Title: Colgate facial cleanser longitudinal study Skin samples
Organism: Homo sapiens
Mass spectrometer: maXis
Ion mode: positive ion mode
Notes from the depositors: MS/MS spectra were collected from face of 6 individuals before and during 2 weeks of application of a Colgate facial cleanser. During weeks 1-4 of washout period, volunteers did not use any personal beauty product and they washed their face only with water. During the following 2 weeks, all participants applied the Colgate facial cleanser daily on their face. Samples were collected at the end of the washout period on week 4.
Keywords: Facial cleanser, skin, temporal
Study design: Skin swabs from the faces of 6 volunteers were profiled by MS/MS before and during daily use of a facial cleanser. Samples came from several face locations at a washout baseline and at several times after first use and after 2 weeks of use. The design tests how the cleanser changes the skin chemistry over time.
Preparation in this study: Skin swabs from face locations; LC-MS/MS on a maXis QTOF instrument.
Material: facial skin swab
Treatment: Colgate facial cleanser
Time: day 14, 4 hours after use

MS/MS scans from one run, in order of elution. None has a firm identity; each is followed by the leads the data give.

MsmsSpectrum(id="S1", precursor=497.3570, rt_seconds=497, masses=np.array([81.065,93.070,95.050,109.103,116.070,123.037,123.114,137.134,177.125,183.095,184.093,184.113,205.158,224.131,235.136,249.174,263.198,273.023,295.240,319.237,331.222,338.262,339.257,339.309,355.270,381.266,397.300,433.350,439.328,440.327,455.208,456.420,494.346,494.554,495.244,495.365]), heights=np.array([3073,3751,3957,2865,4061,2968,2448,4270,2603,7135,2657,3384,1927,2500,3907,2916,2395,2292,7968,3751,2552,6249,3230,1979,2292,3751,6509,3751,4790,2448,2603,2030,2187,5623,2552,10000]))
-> Small ions: 116.070 C5H10NO2+, 95.050 C6H7O+, 93.070 C7H9+. No confident formula. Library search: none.

MsmsSpectrum(id="S2", precursor=317.2836, rt_seconds=498, masses=np.array([85.061,95.086,105.070,107.087,113.060,119.088,121.101,125.098,128.118,145.102,149.137,161.129,166.133,175.151,177.164,187.150,189.162,190.166,191.180,203.179,206.198,215.182,217.198,229.200,231.211,233.192,233.225,243.206,251.204,259.247,261.213,282.132,299.272,300.277,301.281,317.285]), heights=np.array([412,412,460,535,425,535,467,522,480,370,679,515,378,741,632,467,1153,364,1174,556,432,1174,638,597,515,652,370,625,597,474,350,474,6836,1942,604,10000]), annotation=["","C7H11+","C8H9+","","","","C9H13+ loss of C13H24O","","","C11H13+ loss of C11H24O","","","","","C13H21+ loss of C9H16O","","C14H21+ loss of C8H16O","","C14H23+ loss of C8H14O","C15H23+ loss of C7H14O","","","","","C17H27+ loss of C5H10O","","C17H29+ loss of C5H8O","","","","","","C22H35+ loss of H2O","","","C22H37O+ precursor"])
-> Best ion formula, uncertain: C22H37O+. Estimated probability 0.79.
Possible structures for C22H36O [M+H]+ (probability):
0.13 20-Methylpregn-5-en-3beta-ol, CC(C)C1CCC2C3CC=C4CC(O)CCC4(C)C3CCC12C
0.12 CCC1C(C)CC2C3CC=C4CC(O)CCC4(C)C3CCC12C
0.11 C=C(C)C1CCC2C3CCC4CC(C)(O)CCC4C3CCC12C
0.04 C=C(C)C1CCC2C3CCC4CC(O)CCC4(C)C3CCC12C
0.60 none of these

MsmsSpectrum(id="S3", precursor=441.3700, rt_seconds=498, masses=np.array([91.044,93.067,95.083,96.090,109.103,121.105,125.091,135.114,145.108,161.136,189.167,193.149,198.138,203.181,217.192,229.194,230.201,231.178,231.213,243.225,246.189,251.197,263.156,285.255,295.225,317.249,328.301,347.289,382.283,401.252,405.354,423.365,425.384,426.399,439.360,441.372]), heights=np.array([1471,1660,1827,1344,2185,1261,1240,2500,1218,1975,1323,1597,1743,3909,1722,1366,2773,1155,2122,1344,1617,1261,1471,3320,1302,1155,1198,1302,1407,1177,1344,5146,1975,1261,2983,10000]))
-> Best ion formula, uncertain: C30H49O2+. Much of the strong signal is not assigned to this ion.

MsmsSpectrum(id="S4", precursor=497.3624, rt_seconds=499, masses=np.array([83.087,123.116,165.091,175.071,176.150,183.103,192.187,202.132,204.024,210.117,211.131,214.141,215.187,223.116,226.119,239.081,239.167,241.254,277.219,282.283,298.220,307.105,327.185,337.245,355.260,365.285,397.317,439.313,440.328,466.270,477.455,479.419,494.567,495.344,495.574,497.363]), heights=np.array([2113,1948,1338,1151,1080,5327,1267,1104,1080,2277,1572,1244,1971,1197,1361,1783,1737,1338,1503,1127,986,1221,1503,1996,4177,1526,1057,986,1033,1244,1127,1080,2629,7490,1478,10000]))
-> Best ion formula, uncertain: C30H50NaO4+. Another ion of the same compound would help confirm this.

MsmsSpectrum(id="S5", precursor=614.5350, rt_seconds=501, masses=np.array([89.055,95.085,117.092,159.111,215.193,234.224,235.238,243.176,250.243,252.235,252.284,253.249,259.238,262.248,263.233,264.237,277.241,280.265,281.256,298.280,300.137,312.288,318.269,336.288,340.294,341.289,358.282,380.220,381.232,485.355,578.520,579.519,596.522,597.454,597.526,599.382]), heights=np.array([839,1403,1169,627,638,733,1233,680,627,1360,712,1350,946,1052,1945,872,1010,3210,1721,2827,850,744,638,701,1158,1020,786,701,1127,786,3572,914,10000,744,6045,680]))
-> Best ion formula, uncertain: C36H72NO6+.

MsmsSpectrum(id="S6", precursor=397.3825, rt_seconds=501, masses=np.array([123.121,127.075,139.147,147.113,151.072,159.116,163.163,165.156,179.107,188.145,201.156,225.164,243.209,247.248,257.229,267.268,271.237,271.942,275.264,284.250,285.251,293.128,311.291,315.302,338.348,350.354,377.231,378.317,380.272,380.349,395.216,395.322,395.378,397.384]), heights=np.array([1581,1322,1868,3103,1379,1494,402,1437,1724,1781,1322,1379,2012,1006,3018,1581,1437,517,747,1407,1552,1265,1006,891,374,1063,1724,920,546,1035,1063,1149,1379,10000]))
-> Best ion formula, uncertain: C29H49+. A better scan would help confirm this. Much of the strong signal is not assigned to this ion.

MsmsSpectrum(id="S7", precursor=283.2628, rt_seconds=502, masses=np.array([81.072,83.084,95.085,97.065,97.100,98.102,107.085,109.101,111.080,111.122,113.100,121.103,123.116,129.085,135.116,137.130,138.131,140.110,149.129,153.165,164.151,182.166,195.176,195.211,199.167,213.186,219.211,220.215,227.198,228.204,233.229,237.222,238.223,239.227,283.265]), heights=np.array([202,310,346,350,876,198,436,1064,620,245,209,274,530,198,674,451,242,224,704,217,220,325,303,278,332,238,4971,617,408,249,235,6543,1832,198,10000]), annotation=["","","C7H11+ loss of C11H24O2","C6H9O+ loss of C12H26O","C7H13+ loss of C11H22O2","","C8H11+ loss of C10H24O2","C8H13+ loss of C10H22O2","C7H11O+ loss of C11H24O","","","","C9H15+ loss of C9H20O2","","C10H15+ loss of C8H20O2","","","","","","","","C13H23O+ loss of C5H12O","C14H27+ loss of C4H8O2","C12H23O2+ loss of C6H12","","C16H27+ loss of C2H8O2","","","","","C16H29O+ loss of C2H6O","","","C18H35O2+ precursor"])
-> C18H35O2+; most likely C18H34O2 as [M+H]+. No structure assigned. Likely class: Fatty Acyls. Estimated probability 0.85.

MsmsSpectrum(id="S8", precursor=489.3560, rt_seconds=502, masses=np.array([149.094,201.111,233.116,234.116,241.109,251.118,259.133,275.192,335.257,343.218,353.296,415.307,417.381,428.302,431.371,487.324,487.374,489.353]), heights=np.array([616,809,7510,2195,334,642,385,693,514,719,719,449,950,295,282,924,411,10000]), annotation=["","C10H17O4+","C14H17O3+","","","","C16H19O3+","","C21H35O3+ loss of C9H14O2","","","","","","","","","C30H49O5+ precursor"])
-> Best ion formula, uncertain: C30H49O5+. A better scan would help confirm this. Estimated probability 0.80.

MsmsSpectrum(id="S9", precursor=537.5311, rt_seconds=503, masses=np.array([99.047,109.107,110.070,116.122,153.063,161.130,169.044,175.110,185.083,203.142,231.211,237.147,238.254,248.240,249.220,254.179,254.248,261.188,266.245,267.196,267.248,280.268,281.294,282.279,283.284,284.255,285.260,296.259,298.272,299.302,314.264,315.271,441.300,520.467,521.474,537.534]), heights=np.array([498,517,479,421,402,415,587,428,402,683,543,402,543,1858,1532,575,620,460,4636,428,1162,1342,2158,10000,2031,1296,441,1047,434,1379,1757,645,421,1998,830,5059]), annotation=["","","","","","","","C12H15O+","","C14H19O+","C17H27+","","C16H32N+","","C17H29O+","","C16H32NO+","","C17H32NO+","","","","C18H37N2+","C18H36NO+","","","","C18H34NO2+","C18H36NO2+","","","","","","","C34H69N2O2+ precursor"])
-> C34H69N2O2+; most likely C34H68N2O2 as [M+H]+. No structure assigned. A better scan would help confirm this. Estimated probability 0.70.
Possible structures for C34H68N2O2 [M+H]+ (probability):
0.24 N-[2-(hexadecanoylamino)ethyl]hexadecanamide, CCCCCCCCCCCCCCCC(=O)NCCNC(=O)CCCCCCCCCCCCCCC
0.76 none of these

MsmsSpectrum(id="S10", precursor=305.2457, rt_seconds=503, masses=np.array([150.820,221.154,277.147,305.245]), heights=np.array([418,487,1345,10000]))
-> Best ion formula, uncertain: C20H33O2+. A better scan would help confirm this.

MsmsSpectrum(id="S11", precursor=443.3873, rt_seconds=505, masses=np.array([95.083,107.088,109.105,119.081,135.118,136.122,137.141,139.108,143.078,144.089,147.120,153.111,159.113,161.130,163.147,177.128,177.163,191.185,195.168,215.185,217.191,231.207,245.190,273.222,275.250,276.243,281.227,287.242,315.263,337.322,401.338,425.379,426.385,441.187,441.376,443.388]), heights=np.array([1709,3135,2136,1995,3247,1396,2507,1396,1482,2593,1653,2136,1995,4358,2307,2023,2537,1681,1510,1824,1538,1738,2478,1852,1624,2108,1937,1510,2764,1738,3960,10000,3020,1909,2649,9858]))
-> Composition C30H51O2+; not identified further. Much of the strong signal is not assigned to this ion.

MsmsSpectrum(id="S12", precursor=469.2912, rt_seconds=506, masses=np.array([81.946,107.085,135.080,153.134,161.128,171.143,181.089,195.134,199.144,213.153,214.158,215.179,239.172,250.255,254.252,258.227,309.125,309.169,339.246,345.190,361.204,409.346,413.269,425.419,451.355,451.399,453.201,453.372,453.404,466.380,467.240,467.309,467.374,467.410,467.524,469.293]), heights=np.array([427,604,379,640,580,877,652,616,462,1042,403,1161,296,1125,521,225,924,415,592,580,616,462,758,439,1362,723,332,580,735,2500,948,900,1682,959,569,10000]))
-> Best ion formula, uncertain: C27H42NaO5+. Another ion of the same compound would help confirm this.

MsmsSpectrum(id="S13", precursor=473.3182, rt_seconds=507, masses=np.array([105.035,153.091,191.133,192.184,197.080,203.182,207.211,209.155,211.111,249.067,256.151,279.238,305.130,306.134,308.113,315.223,321.244,347.216,361.192,362.197,363.198,417.255,418.260,419.271,439.378,453.363,454.371,470.415,471.330,471.383,471.441,473.315]), heights=np.array([539,302,453,348,374,335,407,355,467,6230,480,545,4849,663,421,342,421,296,9785,1327,578,4238,1688,401,309,486,388,381,1393,1045,342,10000]), annotation=["","","","","","","C15H27+","","","","","","C17H22O3P+ loss of C12H24","","","","","","C21H30O3P+ loss of C8H16","","","C25H38O3P+ loss of C4H8","","C25H40O3P+ loss of C4H6","","","","","","","","C29H46O3P+ precursor"])
-> C29H46O3P+; most likely C29H45O3P as [M+H]+. No structure assigned. Likely class: Benzene and substituted derivatives. Estimated probability 0.90.
Possible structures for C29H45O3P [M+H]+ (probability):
0.25 CC(C)(C)c1ccc(OP(C)(=O)Oc2ccc(C(C)(C)C)cc2C(C)(C)C)c(C(C)(C)C)c1
0.14 bis(2,4-ditert-butylphenyl) methyl phosphite, COP(Oc1ccc(C(C)(C)C)cc1C(C)(C)C)Oc1ccc(C(C)(C)C)cc1C(C)(C)C
0.11 Cc1cc(C(C)(C)C)c(OP(O)Oc2ccc(C(C)(C)C)cc2C(C)(C)C)c(C(C)(C)C)c1
0.50 none of these

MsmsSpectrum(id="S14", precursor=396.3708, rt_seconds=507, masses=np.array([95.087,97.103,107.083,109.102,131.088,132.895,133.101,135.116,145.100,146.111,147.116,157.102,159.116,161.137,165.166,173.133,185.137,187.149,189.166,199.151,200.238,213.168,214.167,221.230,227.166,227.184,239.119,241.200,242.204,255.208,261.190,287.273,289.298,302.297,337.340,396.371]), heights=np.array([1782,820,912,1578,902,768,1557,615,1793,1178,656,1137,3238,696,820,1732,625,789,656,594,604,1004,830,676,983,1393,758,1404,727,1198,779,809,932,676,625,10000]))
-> Best ion formula, uncertain: C29H47+. What was isolated is the M+1 isotope of that ion.

MsmsSpectrum(id="S15", precursor=271.2628, rt_seconds=508, masses=np.array([89.063,121.101,163.152,167.149,205.192,243.233,244.236,261.245,271.263]), heights=np.array([354,345,204,241,440,5996,1777,810,10000]), annotation=["","C9H13+ loss of C8H22O2","","","","C15H31O2+ loss of C2H4","","","C17H35O2+ precursor"])
-> Tentatively the lipid FA 15:0 ethyl ester (C17H34O2, [M+H]+). A better scan would help confirm this. Estimated probability 0.60.

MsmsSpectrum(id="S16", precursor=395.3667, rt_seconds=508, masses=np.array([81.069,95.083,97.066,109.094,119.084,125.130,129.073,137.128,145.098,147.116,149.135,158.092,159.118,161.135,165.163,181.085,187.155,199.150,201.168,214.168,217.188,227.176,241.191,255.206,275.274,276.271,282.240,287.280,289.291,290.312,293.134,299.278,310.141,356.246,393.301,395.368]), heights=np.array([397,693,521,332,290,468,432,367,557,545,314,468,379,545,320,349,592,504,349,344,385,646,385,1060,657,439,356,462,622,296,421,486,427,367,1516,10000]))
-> Composition C29H47+; not identified further. A better scan would help confirm this.
